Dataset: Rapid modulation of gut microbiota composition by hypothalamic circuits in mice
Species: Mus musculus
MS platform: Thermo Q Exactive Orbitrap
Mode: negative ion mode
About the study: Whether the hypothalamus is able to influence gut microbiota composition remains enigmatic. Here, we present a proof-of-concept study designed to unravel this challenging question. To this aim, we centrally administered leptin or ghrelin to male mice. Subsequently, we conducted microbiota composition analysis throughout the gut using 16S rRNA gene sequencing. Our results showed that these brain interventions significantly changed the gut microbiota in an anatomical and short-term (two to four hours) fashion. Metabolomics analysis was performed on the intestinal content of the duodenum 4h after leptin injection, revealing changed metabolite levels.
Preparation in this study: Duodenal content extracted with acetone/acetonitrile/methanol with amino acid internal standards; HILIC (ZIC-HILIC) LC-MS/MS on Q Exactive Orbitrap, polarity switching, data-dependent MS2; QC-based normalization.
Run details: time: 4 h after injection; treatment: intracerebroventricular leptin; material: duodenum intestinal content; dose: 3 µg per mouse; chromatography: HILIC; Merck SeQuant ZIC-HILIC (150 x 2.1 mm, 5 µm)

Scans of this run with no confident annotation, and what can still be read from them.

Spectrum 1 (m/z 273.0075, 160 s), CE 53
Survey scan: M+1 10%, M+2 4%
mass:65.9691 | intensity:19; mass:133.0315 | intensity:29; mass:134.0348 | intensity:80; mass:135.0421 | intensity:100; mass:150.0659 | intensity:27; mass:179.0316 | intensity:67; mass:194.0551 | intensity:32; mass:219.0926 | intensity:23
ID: Tentative composition C10H9O7S-. Some main peaks are unassigned, so the spectrum may be mixed.

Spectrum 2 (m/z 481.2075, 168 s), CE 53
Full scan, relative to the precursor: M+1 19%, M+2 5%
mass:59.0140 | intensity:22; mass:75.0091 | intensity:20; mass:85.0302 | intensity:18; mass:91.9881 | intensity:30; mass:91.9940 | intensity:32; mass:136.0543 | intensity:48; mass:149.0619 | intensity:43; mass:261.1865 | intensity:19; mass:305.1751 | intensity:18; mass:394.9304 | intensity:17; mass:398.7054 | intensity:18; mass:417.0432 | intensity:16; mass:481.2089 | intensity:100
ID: Tentative composition C24H33O10-. A better scan would help confirm this.

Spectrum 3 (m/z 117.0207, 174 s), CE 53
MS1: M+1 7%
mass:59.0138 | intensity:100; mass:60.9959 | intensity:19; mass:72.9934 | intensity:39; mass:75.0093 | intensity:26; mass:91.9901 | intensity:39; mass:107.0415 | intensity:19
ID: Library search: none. No confident formula. Neutral losses: C2H2O to 75.0093. Low-mass fragments fit 75.0093 C2H3O3-, 72.9934 C2HO3-, 59.0138 C2H3O2-.
